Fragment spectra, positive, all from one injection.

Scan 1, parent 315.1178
Intense, over 50% at m/z 149.0600 [C9H9O2+].
Moderate, 15 to 50% at m/z 105.0321.
Faint, up to 15% at m/z 149.0013 / 150.0603 / 157.0716 / 187.0342 / 217.9697 / 248.8855 / 252.8637 / 269.0640 / 286.0303 / 313.1329.
Best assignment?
[M+Na]+ of C16H20O5; best candidate, uncertain: 2-[2-(2-prop-2-ynoxyethoxy)ethoxy]ethyl benzoate, C#CCOCCOCCOCCOC(=O)c1ccccc1. This scan alone may not settle the call. Elutes at 0.8 min.
Possible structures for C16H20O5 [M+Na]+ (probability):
  2-[2-(2-prop-2-ynoxyethoxy)ethoxy]ethyl benzoate, C#CCOCCOCCOCCOC(=O)c1ccccc1 58%
  not listed 42%

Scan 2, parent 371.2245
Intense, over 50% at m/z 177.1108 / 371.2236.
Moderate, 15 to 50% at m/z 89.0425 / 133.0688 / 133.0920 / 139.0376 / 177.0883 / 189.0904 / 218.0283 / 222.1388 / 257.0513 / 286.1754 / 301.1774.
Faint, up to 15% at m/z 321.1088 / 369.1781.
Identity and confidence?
Ion formula C16H35O9+; adduct and structure open. This scan alone may not settle the call. Elutes at 2.4 min.

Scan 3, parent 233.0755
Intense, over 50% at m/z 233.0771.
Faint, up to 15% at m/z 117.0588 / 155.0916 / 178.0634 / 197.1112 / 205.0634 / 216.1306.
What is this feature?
Tentative composition C11H14NaO4+. This scan alone may not settle the call. Elutes at 2.5 min.

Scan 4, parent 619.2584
Intense, over 50% at m/z 307.1512 / 311.1535 / 337.1107.
Moderate, 15 to 50% at m/z 164.0579 / 167.0923 [C6H15O5+] / 170.0865 / 209.0768 [C9H14NaO4+] / 217.0354 [C8H9O7+] / 229.0743 / 231.1286 / 238.9952 / 250.0984 / 250.8938 / 253.0946 [C9H17O8+] / 258.1659 / 266.9990 / 269.9297 / 272.0901 / 277.0866 / 279.1205 / 293.1429 / 305.1365 / 306.9247 / 327.0336 / 365.1300 [C11H25O13+] / 379.1468 [C12H27O13+] / 382.0963 / 411.0307 / 473.1848 / 475.9676 / 477.9693 / 495.1581 / 540.0053 / 569.0716 / 587.2255 [C25H40NaO14+] / 617.2906.
What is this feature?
C26H44NaO15+; most likely C26H44O15 as [M+Na]+. No structure assigned. Another ion of the same compound would help confirm this. Elutes at 2.8 min.

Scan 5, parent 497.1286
Intense, over 50% at m/z 181.0481 [C9H9O4+].
Moderate, 15 to 50% at m/z 343.1047 [C15H19O9+].
Faint, up to 15% at m/z 123.0468 / 145.0549 / 155.0256 / 155.0413 / 155.0694 / 179.0931 / 180.9928 / 182.0334 / 182.0505 / 183.0569 / 196.0735 / 199.0274 / 199.0615 [C9H11O5+] / 229.1659 / 251.0574 / 261.1127 [C15H17O4+] / 267.1539 / 268.0584 / 268.1698 / 279.1417 / 287.1345 / 293.0614 / 297.0474 / 302.1181 / 315.1664 / 319.0304 / 324.9924 / 325.0845 / 326.0519 / 337.1248 / 337.7250 / 344.0954 / 494.3270 / 495.1431.
Which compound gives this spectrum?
Tentative composition C22H25O13+. Elutes at 2.9 min.

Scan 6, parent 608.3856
Intense, over 50% at m/z 267.1565 [C15H23O4+].
Moderate, 15 to 50% at m/z 268.1576 / 365.1303 [C11H25O13+] / 608.3869 [C26H58NO14+ (precursor)].
Faint, up to 15% at m/z 133.0889 / 177.1178 / 221.1181 [C13H17O3+] / 223.0218 [C10H7O6+] / 229.0781 / 241.0457 / 264.0652 / 266.1231 [C10H20NO7+] / 267.0866 [C13H15O6+] / 291.0610 / 291.0853 [C15H15O6+] / 303.0788 / 317.0626 / 336.3044 / 337.1021 / 338.1037 / 344.1440 / 351.1784 / 366.0944 / 366.1369 / 366.4415 / 367.2065 / 378.1245 / 392.0017 / 411.1073 / 438.0893 / 445.2379 / 451.1289 / 454.2583 / 529.3326 / 591.3796 / 592.3635.
What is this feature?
[M+NH4]+ of C26H54O14; best candidate, uncertain: HO-PEG13-OH, OCCOCCOCCOCCOCCOCCOCCOCCOCCOCCOCCOCCOCCO. This scan alone may not settle the call. Elutes at 2.9 min.
Possible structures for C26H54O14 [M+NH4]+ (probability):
  HO-PEG13-OH, OCCOCCOCCOCCOCCOCCOCCOCCOCCOCCOCCOCCOCCO 64%
  not listed 36%

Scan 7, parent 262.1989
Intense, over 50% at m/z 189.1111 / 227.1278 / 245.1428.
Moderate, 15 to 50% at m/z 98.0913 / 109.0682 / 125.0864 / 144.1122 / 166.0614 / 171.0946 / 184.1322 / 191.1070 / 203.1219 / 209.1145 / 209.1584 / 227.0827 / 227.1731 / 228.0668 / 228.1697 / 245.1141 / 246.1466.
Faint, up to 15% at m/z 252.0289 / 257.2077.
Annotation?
Ion formula C13H28NO4+; adduct and structure open. This scan alone may not settle the call. Much of the strong signal is not assigned to this ion. Elutes at 3.0 min.

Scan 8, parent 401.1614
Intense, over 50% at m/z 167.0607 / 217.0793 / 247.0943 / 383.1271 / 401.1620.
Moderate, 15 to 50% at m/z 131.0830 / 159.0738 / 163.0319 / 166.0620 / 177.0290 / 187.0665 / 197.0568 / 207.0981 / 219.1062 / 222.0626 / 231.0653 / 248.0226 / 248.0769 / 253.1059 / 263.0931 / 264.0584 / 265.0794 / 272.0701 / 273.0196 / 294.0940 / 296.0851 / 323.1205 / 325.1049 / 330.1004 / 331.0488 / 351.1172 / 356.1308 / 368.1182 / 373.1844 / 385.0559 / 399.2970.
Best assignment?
Tentative composition C22H25O7+. This scan alone may not settle the call. Much of the strong signal is not assigned to this ion. Elutes at 3.1 min.

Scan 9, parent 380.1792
Intense, over 50% at m/z 248.1396 [C13H18N3O2+].
Moderate, 15 to 50% at m/z 183.2062 / 189.1138 [C9H17O4+] / 249.1420 / 285.1092.
Faint, up to 15% at m/z 126.0982 / 139.0624 / 163.0758 [C10H11O2+] / 173.1116 / 181.0859 [C10H13O3+] / 183.1010 [C10H15O3+] / 189.0729 / 190.0727 [C7H12NO5+] / 190.1126 / 209.0475 / 211.0916 [C6H15N2O6+] / 220.1158 [C9H18NO5+] / 227.1718 / 245.0725 / 248.0690 / 251.1477 / 265.0889 [C17H13O3+] / 291.1813 / 307.1190 [C16H19O6+] / 318.2061 / 335.1907 / 349.0981 / 361.2507 / 362.1790 / 362.2172.
Annotation?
[M+H]+ of C18H25N3O6; best candidate, uncertain: CCCCCC(=O)Cc1cnc2ccn(C3OC(CO)C(O)C3O)c(=O)n12. This scan alone may not settle the call. Elutes at 3.1 min.
Possible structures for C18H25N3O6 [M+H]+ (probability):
  CCCCCC(=O)Cc1cnc2ccn(C3OC(CO)C(O)C3O)c(=O)n12 56%
  not listed 44%

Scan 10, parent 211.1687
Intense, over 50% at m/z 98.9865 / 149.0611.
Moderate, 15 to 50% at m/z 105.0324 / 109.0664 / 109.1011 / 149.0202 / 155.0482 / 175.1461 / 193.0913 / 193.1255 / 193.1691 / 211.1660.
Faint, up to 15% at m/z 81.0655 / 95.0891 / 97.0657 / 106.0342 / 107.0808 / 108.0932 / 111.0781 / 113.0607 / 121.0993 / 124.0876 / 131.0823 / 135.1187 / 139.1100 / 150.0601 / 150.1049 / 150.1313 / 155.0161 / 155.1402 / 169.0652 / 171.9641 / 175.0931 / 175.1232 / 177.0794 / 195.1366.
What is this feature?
Ion formula C13H23O2+; adduct and structure open. This scan alone may not settle the call. Much of the strong signal is not assigned to this ion. Elutes at 3.1 min.

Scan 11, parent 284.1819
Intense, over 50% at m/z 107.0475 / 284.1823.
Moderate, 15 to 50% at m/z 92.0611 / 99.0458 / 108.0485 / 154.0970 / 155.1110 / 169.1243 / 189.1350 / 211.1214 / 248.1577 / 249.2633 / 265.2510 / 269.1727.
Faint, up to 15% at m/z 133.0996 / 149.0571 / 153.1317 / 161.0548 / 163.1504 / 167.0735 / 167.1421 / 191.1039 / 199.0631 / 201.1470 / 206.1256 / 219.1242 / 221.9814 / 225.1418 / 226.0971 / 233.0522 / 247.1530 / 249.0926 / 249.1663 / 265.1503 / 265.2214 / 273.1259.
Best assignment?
Tentative composition C15H26NO4+. This scan alone may not settle the call. Elutes at 3.6 min.

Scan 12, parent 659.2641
Intense, over 50% at m/z 181.0480 [C9H9O4+].
Moderate, 15 to 50% at m/z 107.0448 / 114.0605 / 180.0779 / 181.0167 / 182.0304 / 219.1232 [C10H19O5+] / 221.1286 / 299.1409 [C22H19O+] / 301.0981 [C24H13+] / 343.0204 / 343.1060 [C15H19O9+] / 344.1032 / 349.1659 [C19H25O6+] / 349.2238 [C17H33O7+] / 483.2700 [C29H39O6+] / 621.3026.
Faint, up to 15% at m/z 167.0113 / 167.0528 / 181.0904 / 208.0557 / 212.1043 / 235.1515 [C11H23O5+] / 238.0755 / 239.1344 / 249.1225 / 269.0831 [C16H13O4+] / 279.1805 [C13H27O6+] / 296.0917 / 311.0330 / 314.2076 / 317.1760 [C19H25O4+] / 318.1906 / 332.1803 / 389.0835 [C19H17O9+] / 469.8068.
What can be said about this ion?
C34H43O13+; most likely C34H42O13 as [M+H]+. No structure assigned. This scan alone may not settle the call. Elutes at 3.6 min.
Possible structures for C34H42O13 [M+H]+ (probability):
  COc1cc(C(=O)OCC2OC(OC(CCc3ccc(O)cc3)CC(O)CCc3ccc(O)cc3)C(O)C(O)C2O)cc(OC)c1O (in silico) 14%
  not listed 86%

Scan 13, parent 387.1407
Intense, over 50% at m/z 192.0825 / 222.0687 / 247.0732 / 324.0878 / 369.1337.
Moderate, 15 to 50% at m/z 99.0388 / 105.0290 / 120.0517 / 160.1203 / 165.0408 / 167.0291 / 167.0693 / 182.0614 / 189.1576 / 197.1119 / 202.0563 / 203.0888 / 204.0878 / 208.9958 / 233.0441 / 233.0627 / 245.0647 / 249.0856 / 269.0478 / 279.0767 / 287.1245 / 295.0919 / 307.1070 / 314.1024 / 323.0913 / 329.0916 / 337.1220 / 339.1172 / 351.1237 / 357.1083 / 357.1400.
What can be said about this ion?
Precursor loses H2O to 369.1337, 2 H2O to 351.1237. Elutes at 3.7 min.

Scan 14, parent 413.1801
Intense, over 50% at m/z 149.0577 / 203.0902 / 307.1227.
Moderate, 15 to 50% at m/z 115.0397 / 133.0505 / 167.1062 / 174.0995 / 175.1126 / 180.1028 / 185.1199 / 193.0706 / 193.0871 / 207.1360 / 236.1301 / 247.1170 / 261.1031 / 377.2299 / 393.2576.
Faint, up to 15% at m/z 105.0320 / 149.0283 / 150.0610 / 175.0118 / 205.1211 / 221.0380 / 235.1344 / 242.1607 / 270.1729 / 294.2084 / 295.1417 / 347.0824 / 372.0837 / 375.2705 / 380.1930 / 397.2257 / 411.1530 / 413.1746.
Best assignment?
Ranked ion formulas (unconfirmed): C21H25N4O5+, score 0.14. Elutes at 4.3 min.

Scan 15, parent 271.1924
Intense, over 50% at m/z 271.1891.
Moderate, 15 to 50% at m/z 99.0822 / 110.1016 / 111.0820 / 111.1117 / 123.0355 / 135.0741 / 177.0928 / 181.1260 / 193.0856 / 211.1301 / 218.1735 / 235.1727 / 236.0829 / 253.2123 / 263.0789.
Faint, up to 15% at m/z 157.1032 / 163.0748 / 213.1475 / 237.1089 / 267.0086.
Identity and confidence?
Precursor loses 2 H2O to 235.1727. Fragments with one fitting formula: 111.0820 C7H11O+, 99.0822 C6H11O+. Elutes at 4.4 min.

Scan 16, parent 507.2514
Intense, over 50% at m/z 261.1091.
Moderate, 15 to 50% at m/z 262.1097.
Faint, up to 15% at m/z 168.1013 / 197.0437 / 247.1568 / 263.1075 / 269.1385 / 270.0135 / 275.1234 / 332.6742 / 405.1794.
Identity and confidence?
Unassigned. Elutes at 4.8 min.

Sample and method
Species: Homo sapiens
Mass spectrometer: maXis
Preparation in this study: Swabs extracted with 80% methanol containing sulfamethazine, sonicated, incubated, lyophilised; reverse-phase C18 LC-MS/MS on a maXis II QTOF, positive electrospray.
This injection: extract: 80% methanol; clinical group: deceased; method: reverse phase C18, positive ESI, maXis II; material: skin swab; treatment: decomposition of donor body outdoors
Title: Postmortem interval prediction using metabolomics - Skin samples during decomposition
